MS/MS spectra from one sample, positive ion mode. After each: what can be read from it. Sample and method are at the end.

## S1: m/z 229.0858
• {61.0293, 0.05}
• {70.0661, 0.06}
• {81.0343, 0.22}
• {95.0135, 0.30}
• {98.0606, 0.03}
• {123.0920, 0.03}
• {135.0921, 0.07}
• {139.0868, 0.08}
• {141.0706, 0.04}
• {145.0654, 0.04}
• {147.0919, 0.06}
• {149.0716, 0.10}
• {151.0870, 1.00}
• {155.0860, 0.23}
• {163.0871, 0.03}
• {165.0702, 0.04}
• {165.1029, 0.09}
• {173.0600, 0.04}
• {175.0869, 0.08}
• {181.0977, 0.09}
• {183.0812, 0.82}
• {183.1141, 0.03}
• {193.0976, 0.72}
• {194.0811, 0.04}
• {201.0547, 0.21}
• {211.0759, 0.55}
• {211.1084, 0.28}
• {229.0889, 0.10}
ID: Ion formula probably C14H13O3+. (p = 0.88). Eluted at 12.0 min.
Annotated peaks: 61.0293 C2H5O2+; 81.0343 C5H5O+; 95.0135 C5H3O2+; 141.0706 C11H9+ loss of C3H4O3; 155.0860 C12H11+ loss of C2H2O3; 183.0812 C13H11O+ loss of CH2O2; 201.0547 C12H9O3+ loss of C2H4; 211.0759 C14H11O2+ loss of H2O; 229.0889 C14H13O3+ precursor

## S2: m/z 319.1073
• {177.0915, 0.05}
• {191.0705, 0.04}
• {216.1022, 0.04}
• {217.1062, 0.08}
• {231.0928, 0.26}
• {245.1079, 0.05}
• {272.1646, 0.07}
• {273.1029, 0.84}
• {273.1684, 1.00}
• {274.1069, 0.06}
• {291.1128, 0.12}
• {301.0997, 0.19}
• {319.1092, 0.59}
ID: Losses from the precursor: CO to 291.1128, CH2O2 to 273.1029. No formula scored well. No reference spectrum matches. Eluted at 12.0 min.

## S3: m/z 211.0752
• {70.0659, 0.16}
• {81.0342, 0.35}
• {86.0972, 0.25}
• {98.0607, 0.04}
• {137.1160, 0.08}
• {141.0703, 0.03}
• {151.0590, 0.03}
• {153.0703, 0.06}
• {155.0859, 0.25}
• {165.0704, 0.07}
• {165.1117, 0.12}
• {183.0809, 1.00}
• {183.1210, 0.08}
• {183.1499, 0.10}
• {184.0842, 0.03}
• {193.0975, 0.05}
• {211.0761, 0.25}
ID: Losses from the precursor: CO to 183.0809. By mass alone: 155.0859 C12H11+, 86.0972 C5H12N+, 81.0342 C5H5O+, 70.0659 C4H8N+. Possible markers: 86.0972 (leucine or isoleucine immonium), 70.0659 (proline immonium). No formula scored well. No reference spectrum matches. Eluted at 12.0 min.

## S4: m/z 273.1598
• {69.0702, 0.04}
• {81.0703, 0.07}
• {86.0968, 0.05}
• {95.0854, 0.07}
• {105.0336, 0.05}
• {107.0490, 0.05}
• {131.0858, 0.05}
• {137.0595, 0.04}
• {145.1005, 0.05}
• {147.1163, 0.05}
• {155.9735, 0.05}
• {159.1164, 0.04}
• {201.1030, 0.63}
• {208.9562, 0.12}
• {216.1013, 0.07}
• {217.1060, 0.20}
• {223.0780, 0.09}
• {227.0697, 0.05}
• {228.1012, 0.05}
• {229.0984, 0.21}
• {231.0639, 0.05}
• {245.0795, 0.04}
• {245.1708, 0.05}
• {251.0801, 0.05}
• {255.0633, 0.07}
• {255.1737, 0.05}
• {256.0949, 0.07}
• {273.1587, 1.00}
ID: By mass alone: 131.0858 C10H11+, 95.0854 C7H11+, 86.0968 C5H12N+, 81.0703 C6H9+, 69.0702 C5H9+. No formula scored well. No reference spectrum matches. Eluted at 12.0 min.

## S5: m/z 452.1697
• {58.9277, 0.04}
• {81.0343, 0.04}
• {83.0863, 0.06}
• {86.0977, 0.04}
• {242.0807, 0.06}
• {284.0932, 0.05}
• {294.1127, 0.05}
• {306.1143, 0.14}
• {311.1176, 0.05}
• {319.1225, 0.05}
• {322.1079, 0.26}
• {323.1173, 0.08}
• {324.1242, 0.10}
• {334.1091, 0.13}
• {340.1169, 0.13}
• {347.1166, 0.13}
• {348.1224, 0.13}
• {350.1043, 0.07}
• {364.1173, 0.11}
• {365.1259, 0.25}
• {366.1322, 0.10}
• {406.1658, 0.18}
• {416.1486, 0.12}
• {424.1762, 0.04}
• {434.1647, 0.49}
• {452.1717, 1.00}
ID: Composition C25H26NO7+; not identified further. (p = 0.93). Eluted at 12.0 min.
Annotated peaks: 81.0343 C5H5O+; 83.0863 C6H11+; 86.0977 C5H12N+; 284.0932 C16H14NO4+; 294.1127 C18H16NO3+; 306.1143 C19H16NO3+; 319.1225 C20H17NO3+•; 322.1079 C19H16NO4+; 323.1173 C19H17NO4+•; 324.1242 C19H18NO4+; 334.1091 C20H16NO4+; 347.1166 C21H17NO4+•; 348.1224 C18H20O7+•; 350.1043 C20H16NO5+; 406.1658 C24H24NO5+ loss of CH2O2; 424.1762 C24H26NO6+ loss of CO; 452.1717 C25H26NO7+ precursor

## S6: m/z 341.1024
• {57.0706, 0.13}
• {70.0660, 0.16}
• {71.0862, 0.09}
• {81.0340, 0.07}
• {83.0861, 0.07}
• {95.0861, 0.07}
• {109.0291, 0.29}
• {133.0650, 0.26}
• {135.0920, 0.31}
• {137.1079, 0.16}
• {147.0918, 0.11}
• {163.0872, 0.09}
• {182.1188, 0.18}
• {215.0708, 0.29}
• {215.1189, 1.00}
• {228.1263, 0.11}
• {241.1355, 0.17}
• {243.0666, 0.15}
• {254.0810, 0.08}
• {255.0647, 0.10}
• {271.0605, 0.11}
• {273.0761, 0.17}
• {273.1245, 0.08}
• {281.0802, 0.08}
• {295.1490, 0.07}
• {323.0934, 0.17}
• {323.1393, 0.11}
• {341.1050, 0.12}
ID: Losses from the precursor: H2O to 323.0934. By mass alone: 147.0918 C9H11N2+, 137.1079 C8H13N2+, 135.0920 C8H11N2+, 109.0291 C6H5O2+, 95.0861 C7H11+, 83.0861 C6H11+, 81.0340 C5H5O+, 71.0862 C5H11+, 70.0660 C4H8N+, 57.0706 C4H9+. Possible markers: 70.0660 (proline immonium). Ranked ion formulas (unconfirmed): C17H19ClN2NaO2+ (score 0.22, explains 84%). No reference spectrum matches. Eluted at 12.0 min.

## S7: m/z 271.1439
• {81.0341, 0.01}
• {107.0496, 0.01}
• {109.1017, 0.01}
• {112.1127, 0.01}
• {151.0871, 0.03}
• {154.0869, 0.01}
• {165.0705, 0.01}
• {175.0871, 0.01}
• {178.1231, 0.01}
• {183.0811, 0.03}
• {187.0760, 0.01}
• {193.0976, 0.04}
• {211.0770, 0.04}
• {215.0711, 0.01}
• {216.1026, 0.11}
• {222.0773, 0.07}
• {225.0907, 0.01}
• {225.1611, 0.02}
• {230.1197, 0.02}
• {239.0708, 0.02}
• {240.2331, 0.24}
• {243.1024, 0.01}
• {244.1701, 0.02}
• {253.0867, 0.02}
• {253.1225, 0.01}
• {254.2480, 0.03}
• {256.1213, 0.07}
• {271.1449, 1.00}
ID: Losses from the precursor: C6H6 to 193.0976. By mass alone: 154.0869 C8H12NO2+, 151.0871 C8H11N2O+, 109.1017 C8H13+, 107.0496 C7H7O+. No formula scored well. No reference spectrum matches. Eluted at 12.0 min.

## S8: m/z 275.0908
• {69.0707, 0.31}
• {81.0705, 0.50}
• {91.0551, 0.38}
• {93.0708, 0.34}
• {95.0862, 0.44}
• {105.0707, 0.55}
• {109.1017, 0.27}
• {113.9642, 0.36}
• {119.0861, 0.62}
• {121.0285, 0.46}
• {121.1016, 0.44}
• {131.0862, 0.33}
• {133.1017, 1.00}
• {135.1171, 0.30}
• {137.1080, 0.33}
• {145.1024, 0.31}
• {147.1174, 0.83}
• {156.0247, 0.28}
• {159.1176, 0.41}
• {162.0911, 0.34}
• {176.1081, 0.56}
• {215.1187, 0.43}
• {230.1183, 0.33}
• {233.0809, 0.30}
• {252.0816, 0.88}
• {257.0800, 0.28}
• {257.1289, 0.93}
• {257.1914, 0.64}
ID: Losses from the precursor: C2H2O to 233.0809. By mass alone: 147.1174 C11H15+, 145.1024 C11H13+, 137.1080 C8H13N2+, 135.1171 C10H15+, 133.1017 C10H13+, 131.0862 C10H11+, 121.1016 C9H13+, 119.0861 C9H11+, 109.1017 C8H13+, 105.0707 C8H9+, 95.0862 C7H11+, 93.0708 C7H9+, 91.0551 C7H7+, 81.0705 C6H9+, 69.0707 C5H9+. Possible markers: 91.0551 (benzyl or tropylium). No formula scored well. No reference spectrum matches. Eluted at 12.0 min.

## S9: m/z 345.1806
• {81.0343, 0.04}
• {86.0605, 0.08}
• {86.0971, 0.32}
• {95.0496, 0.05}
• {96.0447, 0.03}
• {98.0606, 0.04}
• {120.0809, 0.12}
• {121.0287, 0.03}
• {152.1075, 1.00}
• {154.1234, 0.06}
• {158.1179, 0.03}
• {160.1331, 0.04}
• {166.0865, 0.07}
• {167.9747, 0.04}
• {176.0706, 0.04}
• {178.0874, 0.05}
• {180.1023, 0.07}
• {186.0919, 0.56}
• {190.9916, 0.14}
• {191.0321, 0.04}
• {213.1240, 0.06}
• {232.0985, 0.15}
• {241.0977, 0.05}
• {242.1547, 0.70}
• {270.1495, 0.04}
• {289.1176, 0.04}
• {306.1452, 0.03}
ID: Ion C19H25N2O4+, likely [M+H]+ of C19H24N2O4; structure open. (p = 0.79). Eluted at 12.0 min.
Annotated peaks: 81.0343 C5H5O+; 86.0605 C4H8NO+; 86.0971 C5H12N+; 95.0496 C6H7O+; 120.0809 C8H10N+; 152.1075 C9H14NO+; 154.1234 C9H16NO+; 166.0865 C9H12NO2+; 176.0706 C10H10NO2+; 178.0874 C10H12NO2+; 180.1023 C10H14NO2+; 186.0919 C12H12NO+; 213.1240 C10H17N2O3+; 232.0985 C13H14NO3+; 241.0977 C14H13N2O2+; 242.1547 C16H20NO+

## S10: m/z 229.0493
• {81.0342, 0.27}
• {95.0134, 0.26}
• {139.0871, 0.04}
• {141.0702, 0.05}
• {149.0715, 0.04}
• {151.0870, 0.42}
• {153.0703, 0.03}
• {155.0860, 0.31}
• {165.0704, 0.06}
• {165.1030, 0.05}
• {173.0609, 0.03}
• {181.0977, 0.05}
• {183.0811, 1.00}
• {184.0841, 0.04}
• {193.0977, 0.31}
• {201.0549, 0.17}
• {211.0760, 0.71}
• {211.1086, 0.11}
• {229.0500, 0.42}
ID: Losses from the precursor: CO to 201.0549. By mass alone: 141.0702 C11H9+, 95.0134 C5H3O2+, 81.0342 C5H5O+. No formula scored well. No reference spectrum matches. Eluted at 12.0 min.

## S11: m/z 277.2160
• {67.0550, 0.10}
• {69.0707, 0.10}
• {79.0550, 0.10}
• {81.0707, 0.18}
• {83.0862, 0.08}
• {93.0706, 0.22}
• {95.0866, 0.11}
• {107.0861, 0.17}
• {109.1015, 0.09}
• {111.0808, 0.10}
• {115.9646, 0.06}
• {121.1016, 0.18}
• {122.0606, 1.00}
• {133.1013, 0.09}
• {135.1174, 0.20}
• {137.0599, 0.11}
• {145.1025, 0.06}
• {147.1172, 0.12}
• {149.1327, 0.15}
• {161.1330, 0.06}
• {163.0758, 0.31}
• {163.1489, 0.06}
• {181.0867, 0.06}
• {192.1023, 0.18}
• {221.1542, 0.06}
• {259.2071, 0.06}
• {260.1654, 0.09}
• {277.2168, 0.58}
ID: Composition C18H29O2+; not identified further. (p = 0.99). Eluted at 12.0 min.
Annotated peaks: 67.0550 C5H7+; 69.0707 C5H9+; 79.0550 C6H7+; 81.0707 C6H9+; 83.0862 C6H11+; 93.0706 C7H9+; 95.0866 C7H11+; 107.0861 C8H11+; 109.1015 C8H13+; 111.0808 C7H11O+; 121.1016 C9H13+; 133.1013 C10H13+; 135.1174 C10H15+; 137.0599 C8H9O2+; 145.1025 C11H13+; 147.1172 C11H15+; 149.1327 C11H17+; 161.1330 C12H17+; 163.0758 C10H11O2+; 163.1489 C12H19+; 221.1542 C14H21O2+ loss of C4H8; 259.2071 C18H27O+ loss of H2O; 277.2168 C18H29O2+ precursor

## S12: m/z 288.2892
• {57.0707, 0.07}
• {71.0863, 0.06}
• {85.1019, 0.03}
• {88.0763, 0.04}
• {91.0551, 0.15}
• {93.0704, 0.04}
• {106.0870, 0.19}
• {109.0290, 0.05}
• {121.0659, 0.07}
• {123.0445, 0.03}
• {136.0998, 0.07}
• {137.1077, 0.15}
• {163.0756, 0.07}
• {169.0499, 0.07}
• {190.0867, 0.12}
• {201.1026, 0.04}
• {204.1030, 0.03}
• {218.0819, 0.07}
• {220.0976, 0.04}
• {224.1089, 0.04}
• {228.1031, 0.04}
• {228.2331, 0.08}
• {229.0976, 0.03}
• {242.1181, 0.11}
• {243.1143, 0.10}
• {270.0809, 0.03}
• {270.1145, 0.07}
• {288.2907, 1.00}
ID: Ion formula probably C17H38NO2+. Eluted at 12.0 min.

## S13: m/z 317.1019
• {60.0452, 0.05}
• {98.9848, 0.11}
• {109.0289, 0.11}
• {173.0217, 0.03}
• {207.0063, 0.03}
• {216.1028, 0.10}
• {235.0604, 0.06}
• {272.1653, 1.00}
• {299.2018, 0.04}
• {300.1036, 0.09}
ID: Ion formula probably C17H17O6+. The call may need more than this one scan. Much of the strong signal is not assigned to this ion. Eluted at 12.0 min.

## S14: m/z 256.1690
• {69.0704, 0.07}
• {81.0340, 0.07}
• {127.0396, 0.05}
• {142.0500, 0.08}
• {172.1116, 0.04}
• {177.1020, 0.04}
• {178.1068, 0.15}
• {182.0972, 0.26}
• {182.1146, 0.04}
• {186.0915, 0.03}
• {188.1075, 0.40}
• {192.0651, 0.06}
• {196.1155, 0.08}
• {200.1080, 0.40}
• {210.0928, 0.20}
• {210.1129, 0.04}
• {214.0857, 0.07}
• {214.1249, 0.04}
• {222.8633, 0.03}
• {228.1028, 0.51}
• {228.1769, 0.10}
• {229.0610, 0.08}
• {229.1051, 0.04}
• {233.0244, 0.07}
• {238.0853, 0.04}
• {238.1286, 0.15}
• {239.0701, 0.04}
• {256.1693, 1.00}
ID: Ion formula probably C17H22NO+. Eluted at 12.0 min.

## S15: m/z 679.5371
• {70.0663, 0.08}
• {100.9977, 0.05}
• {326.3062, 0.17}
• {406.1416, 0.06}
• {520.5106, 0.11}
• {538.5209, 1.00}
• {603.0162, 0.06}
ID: Tentatively the lipid PE-Cer 34:0;O3 (C36H75N2O7P, [M+H]+). (p = 0.59). Eluted at 12.0 min.
Annotated peaks: 70.0663 C4H8N+; 100.9977 C2HN2O3+; 326.3062 C20H40NO2+; 520.5106 C34H66NO2+; 538.5209 C34H68NO3+

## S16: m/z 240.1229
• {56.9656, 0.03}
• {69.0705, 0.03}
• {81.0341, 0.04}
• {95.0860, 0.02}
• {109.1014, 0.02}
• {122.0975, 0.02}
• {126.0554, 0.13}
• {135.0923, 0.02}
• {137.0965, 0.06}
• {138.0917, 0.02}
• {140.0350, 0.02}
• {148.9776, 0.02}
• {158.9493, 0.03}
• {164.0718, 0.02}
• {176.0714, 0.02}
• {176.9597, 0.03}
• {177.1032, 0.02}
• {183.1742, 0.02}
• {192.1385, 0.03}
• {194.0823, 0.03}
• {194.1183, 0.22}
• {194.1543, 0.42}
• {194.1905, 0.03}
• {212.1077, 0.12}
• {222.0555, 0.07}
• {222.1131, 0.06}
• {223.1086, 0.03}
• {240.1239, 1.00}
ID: Ion formula probably C12H18NO4+. Eluted at 12.0 min.

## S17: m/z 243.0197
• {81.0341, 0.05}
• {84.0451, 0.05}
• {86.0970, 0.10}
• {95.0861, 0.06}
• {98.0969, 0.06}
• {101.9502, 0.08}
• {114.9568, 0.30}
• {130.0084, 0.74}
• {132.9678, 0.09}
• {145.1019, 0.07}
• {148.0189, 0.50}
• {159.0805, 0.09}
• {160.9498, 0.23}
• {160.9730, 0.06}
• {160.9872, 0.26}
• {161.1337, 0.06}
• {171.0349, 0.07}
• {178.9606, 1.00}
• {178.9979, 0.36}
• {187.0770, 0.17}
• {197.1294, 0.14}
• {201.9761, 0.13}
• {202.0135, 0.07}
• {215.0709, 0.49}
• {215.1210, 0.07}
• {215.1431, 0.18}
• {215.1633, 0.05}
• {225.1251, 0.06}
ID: By mass alone: 84.0451 C4H6NO+. No formula scored well. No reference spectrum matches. Eluted at 12.0 min.

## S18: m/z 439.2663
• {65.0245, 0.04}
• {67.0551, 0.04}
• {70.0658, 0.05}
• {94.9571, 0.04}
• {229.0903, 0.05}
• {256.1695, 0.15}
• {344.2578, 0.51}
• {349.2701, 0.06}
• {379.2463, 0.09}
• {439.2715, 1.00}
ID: Losses from the precursor: C2H4O2 to 379.2463. By mass alone: 70.0658 C4H8N+, 67.0551 C5H7+. No formula scored well. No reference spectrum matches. Eluted at 12.0 min.

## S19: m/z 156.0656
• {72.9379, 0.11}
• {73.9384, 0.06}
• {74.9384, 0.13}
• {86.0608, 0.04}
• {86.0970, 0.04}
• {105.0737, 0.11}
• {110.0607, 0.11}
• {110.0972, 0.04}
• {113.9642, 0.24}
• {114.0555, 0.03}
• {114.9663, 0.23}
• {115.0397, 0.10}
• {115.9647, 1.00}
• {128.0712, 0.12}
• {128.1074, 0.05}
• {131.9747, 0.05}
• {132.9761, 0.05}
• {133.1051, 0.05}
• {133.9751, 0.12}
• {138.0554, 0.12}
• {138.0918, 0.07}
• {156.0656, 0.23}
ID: Ion formula probably C7H10NO3+. The call may need more than this one scan. Much of the strong signal is not assigned to this ion. Eluted at 12.0 min.

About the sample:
Source given for the study: cereal vinegar sediment (food)
MS platform: Q Exactive HF-X
Material: cereal vinegar sediment
Method: positive mode, HSS T3, Q Exactive HF-X
Extract: 80% methanol
Dataset: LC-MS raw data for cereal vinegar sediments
